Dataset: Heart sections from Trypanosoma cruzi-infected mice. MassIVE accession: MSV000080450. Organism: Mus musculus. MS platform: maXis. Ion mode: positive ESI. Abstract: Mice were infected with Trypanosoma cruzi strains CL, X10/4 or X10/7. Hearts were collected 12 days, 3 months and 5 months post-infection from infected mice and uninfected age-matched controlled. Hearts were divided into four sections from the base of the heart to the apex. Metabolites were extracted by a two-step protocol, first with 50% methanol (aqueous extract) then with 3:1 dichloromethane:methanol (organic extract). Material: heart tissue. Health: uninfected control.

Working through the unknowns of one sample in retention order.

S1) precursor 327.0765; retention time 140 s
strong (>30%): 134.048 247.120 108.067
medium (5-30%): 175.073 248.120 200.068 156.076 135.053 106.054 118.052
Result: Losses from the precursor: SO3 to 247.120. Candidate ion formulas, none certain: C12H15N4O5S+ (84% of fragment height). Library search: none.

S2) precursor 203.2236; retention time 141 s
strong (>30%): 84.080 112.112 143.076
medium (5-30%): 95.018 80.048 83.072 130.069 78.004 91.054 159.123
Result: [M+H]+ of C10H26N4; best candidate, uncertain: Spermine, NCCCNCCCCNCCCN. Some main peaks are unassigned, so the spectrum may be mixed.

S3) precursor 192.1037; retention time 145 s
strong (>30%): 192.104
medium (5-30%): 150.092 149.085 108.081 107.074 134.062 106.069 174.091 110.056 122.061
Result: Ion formula C11H14NO2+; adduct and structure open. Likely class: Pyridines and derivatives. A better scan would help confirm this.
Peaks:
- 108.081: C7H10N+ loss of C4H4O2
- 122.061: C7H8NO+ loss of C4H6O
- 134.062: C8H8NO+ loss of C3H6O
- 150.092: C9H12NO+ loss of C2H2O
- 174.091: C11H12NO+ loss of H2O

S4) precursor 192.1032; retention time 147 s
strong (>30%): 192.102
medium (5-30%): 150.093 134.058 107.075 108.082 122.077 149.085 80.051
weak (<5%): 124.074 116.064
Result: Ion formula C11H14NO2+; adduct and structure open. A better scan would help confirm this.
Peaks:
- 80.051: C5H6N+ loss of C6H8O2
- 108.082: C7H10N+ loss of C4H4O2
- 124.074: C7H10NO+ loss of C4H4O
- 150.093: C9H12NO+ loss of C2H2O
- 192.102: C11H14NO2+ precursor

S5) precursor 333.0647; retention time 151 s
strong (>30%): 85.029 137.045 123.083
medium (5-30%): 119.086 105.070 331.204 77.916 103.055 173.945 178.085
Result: Likely Sulfadimethoxine, COc1cc(NS(=O)(=O)c2ccc(N)cc2)nc(OC)n1 (C12H14N4O4S, [M+Na]+). Likely class: Benzene and substituted derivatives. This ion alone may not settle the call.
Peaks:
- 85.029: C4H5O2+
- 103.055: C8H7+
- 105.070: C8H9+
- 119.086: C9H11+

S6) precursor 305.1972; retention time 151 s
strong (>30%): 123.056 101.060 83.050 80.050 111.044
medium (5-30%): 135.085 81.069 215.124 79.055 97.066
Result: Low-mass fragments fit 80.050 C5H6N+, 79.055 C6H7+. Candidate ion formulas, none certain: C16H25N4O2+ (80% of fragment height). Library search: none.

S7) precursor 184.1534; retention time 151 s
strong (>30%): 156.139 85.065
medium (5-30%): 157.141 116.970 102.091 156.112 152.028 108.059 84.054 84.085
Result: Low-mass fragments fit 84.054 C3H6N3+. No confident formula. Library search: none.

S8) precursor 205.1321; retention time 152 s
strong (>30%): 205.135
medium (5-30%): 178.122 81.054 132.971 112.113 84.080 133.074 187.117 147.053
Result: C12H17N2O+; most likely C12H16N2O as [M+H]+. No structure assigned. A better scan would help confirm this.
Peaks:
- 84.080: C5H10N+ loss of C7H7NO
- 112.113: C7H14N+ loss of C5H3NO
- 133.074: C8H9N2+ loss of C4H8O
- 178.122: C11H16NO+ loss of HCN
- 205.135: C12H17N2O+ precursor

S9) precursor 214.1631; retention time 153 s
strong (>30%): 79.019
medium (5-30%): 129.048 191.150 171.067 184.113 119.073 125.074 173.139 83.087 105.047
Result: Low-mass fragments fit 83.087 C6H11+. No confident formula. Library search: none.

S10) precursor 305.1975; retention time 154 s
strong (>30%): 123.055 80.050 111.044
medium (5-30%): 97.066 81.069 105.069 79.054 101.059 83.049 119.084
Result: Candidate ion formulas, none certain: C16H25N4O2+ (80% of fragment height). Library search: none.

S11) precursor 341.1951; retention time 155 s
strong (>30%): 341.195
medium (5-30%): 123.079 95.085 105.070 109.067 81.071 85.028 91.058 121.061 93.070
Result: Ion formula probably C18H29O6+. This ion alone may not settle the call.

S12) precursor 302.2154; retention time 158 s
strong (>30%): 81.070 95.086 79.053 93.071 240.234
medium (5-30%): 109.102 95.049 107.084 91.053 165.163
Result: Candidate ion formulas, none certain: C16H32NO2S+ (81% of fragment height). If right, neutral C16H31NO2S, [M+H]+. Under C16H32NO2S+: main product ions: 240.234 C15H30NO+, 165.163 C12H21+, 109.102 C8H13+, 95.086 C7H11+, 95.049 C6H7O+, 93.071 C7H9+, 91.053 C7H7+, 81.070 C6H9+, 79.053 C6H7+. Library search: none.

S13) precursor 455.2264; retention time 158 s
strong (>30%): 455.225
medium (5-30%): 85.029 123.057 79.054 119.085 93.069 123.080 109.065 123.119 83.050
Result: Low-mass fragments fit 123.119 C9H15+. No confident formula. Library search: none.

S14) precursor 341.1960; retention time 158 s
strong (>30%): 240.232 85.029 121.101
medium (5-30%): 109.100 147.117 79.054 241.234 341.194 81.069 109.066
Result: Low-mass fragments fit 109.066 C7H9O+. No confident formula. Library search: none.

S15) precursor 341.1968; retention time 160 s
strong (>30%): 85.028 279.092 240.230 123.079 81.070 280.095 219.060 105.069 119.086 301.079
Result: No confident formula. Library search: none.

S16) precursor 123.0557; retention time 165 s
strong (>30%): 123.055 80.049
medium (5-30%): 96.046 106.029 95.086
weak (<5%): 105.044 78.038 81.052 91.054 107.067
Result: Ion formula C6H7N2O+; adduct and structure open. Likely class: Pyridines and derivatives. A better scan would help confirm this.
Peaks:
- 80.049: C5H6N+ loss of HNCO
- 96.046: C5H6NO+ loss of HCN
- 105.044: C6H5N2+ loss of H2O
- 106.029: C6H4NO+ loss of NH3
- 123.055: C6H7N2O+ precursor

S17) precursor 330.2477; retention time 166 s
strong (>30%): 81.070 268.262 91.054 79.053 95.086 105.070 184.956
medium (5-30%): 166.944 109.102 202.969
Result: Low-mass fragments fit 95.086 C7H11+. No confident formula. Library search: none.

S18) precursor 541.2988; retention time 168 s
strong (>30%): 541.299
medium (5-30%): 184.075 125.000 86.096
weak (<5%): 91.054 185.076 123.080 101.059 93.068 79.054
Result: Ion formula probably C27H46N2O7P+. This ion alone may not settle the call.
Peaks:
- 79.054: C6H7+
- 86.096: C5H12N+
- 91.054: C7H7+
- 93.068: C7H9+
- 101.059: C5H9O2+
- 123.080: C8H11O+
- 541.299: C27H46N2O7P+ precursor

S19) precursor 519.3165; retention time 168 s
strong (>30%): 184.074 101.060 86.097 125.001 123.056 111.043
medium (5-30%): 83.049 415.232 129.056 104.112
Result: Low-mass fragments fit 86.097 C5H12N+. Candidate ion formulas, none certain: C25H48N2O7P+ (93% of fragment height). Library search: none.

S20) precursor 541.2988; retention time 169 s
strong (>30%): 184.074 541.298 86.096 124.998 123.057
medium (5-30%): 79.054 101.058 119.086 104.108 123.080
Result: Low-mass fragments fit 104.108 C5H14NO+, 86.096 C5H12N+. No confident formula. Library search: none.

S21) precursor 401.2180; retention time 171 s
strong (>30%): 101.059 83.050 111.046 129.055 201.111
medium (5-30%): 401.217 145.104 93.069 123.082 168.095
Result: Likely (AA-BD)2 cylic, O=C1CCCCC(=O)OCCCCOC(=O)CCCCC(=O)OCCCCO1 (C20H32O8, [M+H]+). Likely class: Carboxylic acids and derivatives. A better scan would help confirm this.
Chance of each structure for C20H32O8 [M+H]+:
- (AA-BD)2 cylic, O=C1CCCCC(=O)OCCCCOC(=O)CCCCC(=O)OCCCCO1, p=0.72
- not listed, p=0.28
Peaks:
- 83.050: C5H7O+
- 93.069: C7H9+
- 101.059: C5H9O2+
- 111.046: C6H7O2+
- 123.082: C8H11O+
- 129.055: C6H9O3+
- 201.111: C10H17O4+
- 401.217: C20H33O8+ precursor

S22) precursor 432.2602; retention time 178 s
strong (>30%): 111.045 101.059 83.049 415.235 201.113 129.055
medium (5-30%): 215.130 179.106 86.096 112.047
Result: C21H38NO8+; most likely C21H34O8 as [M+NH4]+. No structure assigned. A better scan would help confirm this.
Peaks:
- 83.049: C5H7O+
- 101.059: C5H9O2+
- 111.045: C6H7O2+
- 129.055: C6H9O3+
- 179.106: C11H15O2+
- 201.113: C10H17O4+
- 215.130: C11H19O4+
- 415.235: C21H35O8+ loss of NH3

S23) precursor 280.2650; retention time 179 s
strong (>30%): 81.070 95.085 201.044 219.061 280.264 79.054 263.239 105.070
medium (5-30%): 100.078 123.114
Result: Ion formula probably C18H34NO+. Some main peaks are unassigned, so the spectrum may be mixed.

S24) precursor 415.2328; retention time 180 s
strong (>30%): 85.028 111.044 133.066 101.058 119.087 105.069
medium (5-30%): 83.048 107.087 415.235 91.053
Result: Ion formula probably C21H35O8+. This ion alone may not settle the call.
Peaks:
- 83.048: C5H7O+
- 85.028: C4H5O2+
- 91.053: C7H7+
- 101.058: C5H9O2+
- 105.069: C8H9+
- 107.087: C8H11+
- 111.044: C6H7O2+
- 119.087: C9H11+
- 133.066: C9H9O+
- 415.235: C21H35O8+ precursor

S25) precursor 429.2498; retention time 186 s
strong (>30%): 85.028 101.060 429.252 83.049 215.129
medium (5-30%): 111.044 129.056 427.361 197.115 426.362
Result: Candidate ion formulas, none certain: C23H33N4O4+ (84% of fragment height). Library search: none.

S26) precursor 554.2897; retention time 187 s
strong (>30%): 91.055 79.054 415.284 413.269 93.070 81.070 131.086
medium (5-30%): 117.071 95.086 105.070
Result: Losses from the precursor: C2H8NO4P to 413.269. No confident formula. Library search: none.

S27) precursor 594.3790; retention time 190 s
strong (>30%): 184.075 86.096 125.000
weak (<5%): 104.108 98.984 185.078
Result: Probably PC 21:1;O, C29H56NO9P, as [M+H]+. A better scan would help confirm this.
Peaks:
- 86.096: C5H12N+
- 98.984: H4O4P+
- 104.108: C5H14NO+

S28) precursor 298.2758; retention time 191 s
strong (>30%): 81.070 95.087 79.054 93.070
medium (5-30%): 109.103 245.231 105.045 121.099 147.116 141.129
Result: Ion formula probably C18H36NO2+.
Peaks:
- 79.054: C6H7+
- 81.070: C6H9+
- 93.070: C7H9+
- 95.087: C7H11+
- 109.103: C8H13+ loss of C10H23NO2
- 141.129: C9H17O+ loss of C9H19NO
- 147.116: C11H15+ loss of C7H21NO2

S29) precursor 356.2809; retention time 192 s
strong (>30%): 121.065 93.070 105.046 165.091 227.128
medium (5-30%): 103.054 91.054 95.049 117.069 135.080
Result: Ion formula probably C20H38NO4+. A better scan would help confirm this.
Peaks:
- 91.054: C7H7+
- 93.070: C7H9+
- 95.049: C6H7O+
- 103.054: C8H7+
- 117.069: C9H9+
- 121.065: C8H9O+
- 135.080: C9H11O+
- 165.091: C10H13O2+ loss of C10H25NO2
- 227.128: C12H19O4+ loss of C8H19N

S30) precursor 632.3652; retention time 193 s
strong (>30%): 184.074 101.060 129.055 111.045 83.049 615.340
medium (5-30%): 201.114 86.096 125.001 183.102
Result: Losses from the precursor: NH3 to 615.340. Candidate ion formulas, none certain: C31H54NO12+ (92% of fragment height); C35H51N3NaO6+ (100% of fragment height); C35H55NO7P+ (97% of fragment height). Under C31H54NO12+: peaks explained: 615.340 C31H51O12+, 201.114 C10H17O4+, 183.102 C10H15O3+, 129.055 C6H9O3+, 111.045 C6H7O2+, 101.060 C5H9O2+, 83.049 C5H7O+. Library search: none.

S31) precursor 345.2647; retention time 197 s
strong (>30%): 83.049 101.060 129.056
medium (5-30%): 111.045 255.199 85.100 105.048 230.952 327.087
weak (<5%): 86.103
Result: Ion formula probably C19H37O5+.
Peaks:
- 83.049: C5H7O+
- 85.100: C6H13+
- 101.060: C5H9O2+
- 111.045: C6H7O2+
- 129.056: C6H9O3+

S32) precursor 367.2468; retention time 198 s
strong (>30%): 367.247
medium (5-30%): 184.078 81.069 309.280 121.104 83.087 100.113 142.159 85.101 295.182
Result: Ion formula probably C19H36NaO5+. This ion alone may not settle the call.

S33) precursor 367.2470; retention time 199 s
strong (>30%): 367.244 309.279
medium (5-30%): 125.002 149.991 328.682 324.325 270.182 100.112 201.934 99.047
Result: Ion formula probably C19H36NaO5+. This ion alone may not settle the call.

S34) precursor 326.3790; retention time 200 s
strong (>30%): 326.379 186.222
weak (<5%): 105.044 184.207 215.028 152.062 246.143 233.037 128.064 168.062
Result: Ion formula probably C22H48N+. Likely class: Organonitrogen compounds.
Peaks:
- 184.207: C12H26N+ loss of C10H22
- 186.222: C12H28N+ loss of C10H20
- 326.379: C22H48N+ precursor
